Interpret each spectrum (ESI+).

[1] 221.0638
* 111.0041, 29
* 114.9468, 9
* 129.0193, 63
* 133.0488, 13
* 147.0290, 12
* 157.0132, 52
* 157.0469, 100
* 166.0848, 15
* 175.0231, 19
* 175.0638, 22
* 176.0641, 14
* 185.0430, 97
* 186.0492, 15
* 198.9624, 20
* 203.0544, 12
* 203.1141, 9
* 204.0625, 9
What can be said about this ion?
Ion formula C8H13O7+; adduct and structure open. A better scan would help confirm this. Observed at 1.0 min.

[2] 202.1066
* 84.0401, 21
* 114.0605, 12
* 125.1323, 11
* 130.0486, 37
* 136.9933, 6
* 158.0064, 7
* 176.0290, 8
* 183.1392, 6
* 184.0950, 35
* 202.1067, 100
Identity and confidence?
Ion formula C9H16NO4+; adduct and structure open. A better scan would help confirm this. Observed at 2.0 min.

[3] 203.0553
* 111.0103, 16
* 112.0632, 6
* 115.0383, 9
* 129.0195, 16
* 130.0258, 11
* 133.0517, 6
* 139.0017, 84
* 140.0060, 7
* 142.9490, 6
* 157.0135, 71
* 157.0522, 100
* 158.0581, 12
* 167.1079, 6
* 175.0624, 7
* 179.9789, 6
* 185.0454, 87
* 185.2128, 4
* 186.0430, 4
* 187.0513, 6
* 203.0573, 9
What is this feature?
Likely formula C8H10O6 ([M+H]+, ion C8H11O6+). Confidence 0.92. Observed at 2.8 min.
Ranked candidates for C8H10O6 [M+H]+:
- Ethyl aconitate, CCOC(=O)C=C(CC(=O)O)C(=O)O (0.24)
- 3-ethoxycarbonylpent-2-enedioic acid, CCOC(=O)C(=CC(=O)O)CC(=O)O (0.05)
- CCOC(=O)CC(=O)CC(=O)C(=O)O (in silico) (0.05)
- 2-(3-ethoxy-3-oxopropylidene)propanedioic acid, CCOC(=O)CC=C(C(=O)O)C(=O)O (0.03)
- not listed (0.63)
Peak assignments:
- m/z 115.0383 C5H7O3+ (loss of C3H4O3)
- m/z 129.0195 C5H5O4+ (loss of C3H6O2)
- m/z 157.0135 C6H5O5+ (loss of C2H6O)
- m/z 185.0454 C8H9O5+ (loss of H2O)
- m/z 203.0573 C8H11O6+ (precursor)

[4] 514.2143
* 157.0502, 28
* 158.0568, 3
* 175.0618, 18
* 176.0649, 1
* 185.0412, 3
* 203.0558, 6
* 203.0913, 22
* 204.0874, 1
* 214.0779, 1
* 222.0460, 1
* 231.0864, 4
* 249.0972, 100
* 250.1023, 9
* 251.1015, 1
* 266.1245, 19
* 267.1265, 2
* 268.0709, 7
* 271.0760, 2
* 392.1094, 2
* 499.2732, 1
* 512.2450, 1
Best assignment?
Likely formula C10H16O7 ([2M+NH4]+, ion C20H36NO14+). Class: Carboxylic acids and derivatives. This ion alone may not settle the call. Confidence 0.83. Observed at 2.9 min.
Peak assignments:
- m/z 157.0502 C7H9O4+
- m/z 175.0618 C10H9NO2+•
- m/z 203.0558 C8H11O6+
- m/z 203.0913 C9H15O5+
- m/z 249.0972 C10H17O7+
- m/z 266.1245 C10H20NO7+

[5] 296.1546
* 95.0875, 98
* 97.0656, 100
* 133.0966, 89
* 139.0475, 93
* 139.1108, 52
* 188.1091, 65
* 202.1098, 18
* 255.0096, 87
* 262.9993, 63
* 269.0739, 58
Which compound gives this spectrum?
Low-mass fragments fit 133.0966 C5H13N2O2+, 97.0656 C6H9O+. No formula scored well. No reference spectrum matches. Observed at 3.1 min.

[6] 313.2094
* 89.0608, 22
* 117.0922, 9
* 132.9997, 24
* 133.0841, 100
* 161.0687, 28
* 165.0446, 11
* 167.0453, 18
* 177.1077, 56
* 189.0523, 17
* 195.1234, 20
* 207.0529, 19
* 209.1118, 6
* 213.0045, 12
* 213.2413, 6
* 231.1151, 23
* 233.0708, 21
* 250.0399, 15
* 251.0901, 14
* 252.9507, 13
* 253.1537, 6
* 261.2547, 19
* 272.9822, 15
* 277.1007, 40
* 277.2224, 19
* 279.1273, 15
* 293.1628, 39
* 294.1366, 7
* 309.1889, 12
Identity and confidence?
Low-mass fragments fit 117.0922 C6H13O2+, 89.0608 C4H9O2+. No formula scored well. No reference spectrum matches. Observed at 3.1 min.

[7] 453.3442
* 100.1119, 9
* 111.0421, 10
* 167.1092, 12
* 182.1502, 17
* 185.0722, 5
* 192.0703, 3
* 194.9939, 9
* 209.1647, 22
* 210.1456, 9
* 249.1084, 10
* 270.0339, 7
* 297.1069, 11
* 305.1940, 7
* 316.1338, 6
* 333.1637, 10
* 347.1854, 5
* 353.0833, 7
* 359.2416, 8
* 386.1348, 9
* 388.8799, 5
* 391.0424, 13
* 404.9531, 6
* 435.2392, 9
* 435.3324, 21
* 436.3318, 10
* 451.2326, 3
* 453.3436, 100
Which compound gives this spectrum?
Ion formula probably C24H45N4O4+. Observed at 3.1 min.

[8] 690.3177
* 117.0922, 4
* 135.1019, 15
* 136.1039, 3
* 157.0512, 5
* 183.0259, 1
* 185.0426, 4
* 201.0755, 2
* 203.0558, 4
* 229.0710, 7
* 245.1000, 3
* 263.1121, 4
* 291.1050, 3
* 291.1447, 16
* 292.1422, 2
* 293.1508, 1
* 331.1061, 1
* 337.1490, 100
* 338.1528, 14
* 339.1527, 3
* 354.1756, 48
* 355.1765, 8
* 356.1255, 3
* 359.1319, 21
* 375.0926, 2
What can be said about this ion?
Likely formula C14H24O9 ([2M+NH4]+, ion C28H52NO18+). Class: Carboxylic acids and derivatives. This ion alone may not settle the call. Confidence 0.86. Observed at 3.2 min.
Peak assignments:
- m/z 135.1019 C6H15O3+
- m/z 229.0710 C10H13O6+
- m/z 291.1447 C13H23O7+
- m/z 337.1490 C14H25O9+
- m/z 354.1756 C14H28NO9+
- m/z 359.1319 C16H23O9+

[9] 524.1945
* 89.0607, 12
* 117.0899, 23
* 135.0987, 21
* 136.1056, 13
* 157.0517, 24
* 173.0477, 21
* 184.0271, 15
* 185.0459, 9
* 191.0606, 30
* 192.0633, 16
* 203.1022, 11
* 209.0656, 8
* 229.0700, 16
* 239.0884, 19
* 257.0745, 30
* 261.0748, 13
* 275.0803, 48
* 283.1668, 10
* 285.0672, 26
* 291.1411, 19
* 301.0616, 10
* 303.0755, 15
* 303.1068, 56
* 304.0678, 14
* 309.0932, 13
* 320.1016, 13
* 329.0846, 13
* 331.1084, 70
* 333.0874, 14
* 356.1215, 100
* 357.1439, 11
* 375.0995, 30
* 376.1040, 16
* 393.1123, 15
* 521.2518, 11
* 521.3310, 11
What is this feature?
Low-mass fragments fit 89.0607 C4H9O2+. Tentative formulas, best first: C25H34NO9S+ (score 0.14, explains 96%). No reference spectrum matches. Observed at 3.2 min.

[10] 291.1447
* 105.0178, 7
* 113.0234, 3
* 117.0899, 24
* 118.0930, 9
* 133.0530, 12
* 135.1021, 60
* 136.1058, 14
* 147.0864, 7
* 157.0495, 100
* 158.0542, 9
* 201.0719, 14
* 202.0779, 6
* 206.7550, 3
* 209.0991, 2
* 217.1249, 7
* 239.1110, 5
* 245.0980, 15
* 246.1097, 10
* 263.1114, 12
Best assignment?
Low-mass fragments fit 135.1021 C6H15O3+, 105.0178 C3H5O4+. No formula scored well. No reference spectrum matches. Observed at 3.2 min.

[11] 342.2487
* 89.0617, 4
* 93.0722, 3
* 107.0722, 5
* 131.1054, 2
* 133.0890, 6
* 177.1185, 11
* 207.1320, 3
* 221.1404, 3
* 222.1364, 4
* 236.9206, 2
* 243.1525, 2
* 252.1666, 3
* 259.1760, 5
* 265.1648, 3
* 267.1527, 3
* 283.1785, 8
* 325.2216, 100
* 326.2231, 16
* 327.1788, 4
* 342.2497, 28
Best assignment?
Losses from the precursor: NH3 to 325.2216. No formula scored well. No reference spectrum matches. Observed at 3.3 min.

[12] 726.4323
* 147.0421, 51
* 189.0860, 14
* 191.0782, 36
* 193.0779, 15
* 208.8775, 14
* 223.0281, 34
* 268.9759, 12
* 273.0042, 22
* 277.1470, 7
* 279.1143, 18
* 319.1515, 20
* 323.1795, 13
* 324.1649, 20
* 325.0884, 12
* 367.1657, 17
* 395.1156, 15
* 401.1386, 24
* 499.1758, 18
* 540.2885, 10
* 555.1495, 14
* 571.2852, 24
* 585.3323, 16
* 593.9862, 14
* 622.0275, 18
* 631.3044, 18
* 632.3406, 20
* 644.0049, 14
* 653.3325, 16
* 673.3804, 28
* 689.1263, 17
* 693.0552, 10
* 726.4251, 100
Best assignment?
Tentative formulas, best first: C36H66NNaO10P+ (score 0.11, explains 82%). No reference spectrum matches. Observed at 3.4 min.

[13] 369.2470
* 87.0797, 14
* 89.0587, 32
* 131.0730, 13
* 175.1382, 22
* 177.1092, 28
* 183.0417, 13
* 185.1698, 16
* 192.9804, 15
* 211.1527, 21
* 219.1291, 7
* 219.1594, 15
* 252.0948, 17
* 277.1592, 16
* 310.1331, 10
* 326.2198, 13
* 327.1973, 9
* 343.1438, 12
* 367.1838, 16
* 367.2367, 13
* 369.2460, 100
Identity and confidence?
Ion formula C17H37O8+; adduct and structure open. Much of the strong signal is not assigned to this ion. Observed at 3.4 min.

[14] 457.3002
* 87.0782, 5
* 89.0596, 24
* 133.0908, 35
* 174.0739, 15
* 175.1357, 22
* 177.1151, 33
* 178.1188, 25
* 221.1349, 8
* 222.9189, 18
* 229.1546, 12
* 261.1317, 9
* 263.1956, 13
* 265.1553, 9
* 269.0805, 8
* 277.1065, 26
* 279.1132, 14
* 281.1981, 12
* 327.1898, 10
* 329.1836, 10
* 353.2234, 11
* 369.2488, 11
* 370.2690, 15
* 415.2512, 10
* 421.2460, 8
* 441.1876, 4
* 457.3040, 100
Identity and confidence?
Likely formula C21H44O10 ([M+H]+, ion C21H45O10+). Much of the strong signal is not assigned to this ion. Observed at 3.6 min.

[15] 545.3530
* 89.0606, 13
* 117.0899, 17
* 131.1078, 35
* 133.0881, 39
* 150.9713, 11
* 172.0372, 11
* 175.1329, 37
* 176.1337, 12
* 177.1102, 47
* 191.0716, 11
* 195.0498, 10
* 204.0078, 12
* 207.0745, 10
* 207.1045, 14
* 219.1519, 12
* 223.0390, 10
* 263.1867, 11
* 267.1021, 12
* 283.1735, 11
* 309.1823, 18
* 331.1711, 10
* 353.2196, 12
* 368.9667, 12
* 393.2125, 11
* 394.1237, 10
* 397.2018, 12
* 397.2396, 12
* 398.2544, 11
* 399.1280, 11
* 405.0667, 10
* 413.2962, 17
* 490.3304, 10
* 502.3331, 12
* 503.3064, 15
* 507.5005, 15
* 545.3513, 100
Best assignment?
Losses from the precursor: C3H6 to 503.3064. Low-mass fragments fit 131.1078 C7H15O2+, 89.0606 C4H9O2+. No formula scored well. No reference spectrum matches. Observed at 3.7 min.

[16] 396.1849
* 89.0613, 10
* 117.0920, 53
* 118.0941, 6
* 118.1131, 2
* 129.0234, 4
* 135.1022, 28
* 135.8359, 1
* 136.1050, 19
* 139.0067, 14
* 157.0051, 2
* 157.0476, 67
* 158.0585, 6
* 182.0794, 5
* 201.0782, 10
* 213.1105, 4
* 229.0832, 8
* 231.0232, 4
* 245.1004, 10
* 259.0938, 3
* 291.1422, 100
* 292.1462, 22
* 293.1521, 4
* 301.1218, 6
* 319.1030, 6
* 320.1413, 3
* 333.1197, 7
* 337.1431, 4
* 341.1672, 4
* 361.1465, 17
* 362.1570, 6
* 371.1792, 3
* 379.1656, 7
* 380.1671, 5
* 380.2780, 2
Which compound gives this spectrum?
Losses from the precursor: H2O + NH3 to 361.1465. Low-mass fragments fit 135.1022 C6H15O3+, 117.0920 C6H13O2+. No formula scored well. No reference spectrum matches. Observed at 3.8 min.

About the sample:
Organism or sample type: Homo sapiens
Instrument: maXis
Preparation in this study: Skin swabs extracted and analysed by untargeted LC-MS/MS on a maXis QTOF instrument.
Clinical group: psoriasis
Material: skin swab
Title: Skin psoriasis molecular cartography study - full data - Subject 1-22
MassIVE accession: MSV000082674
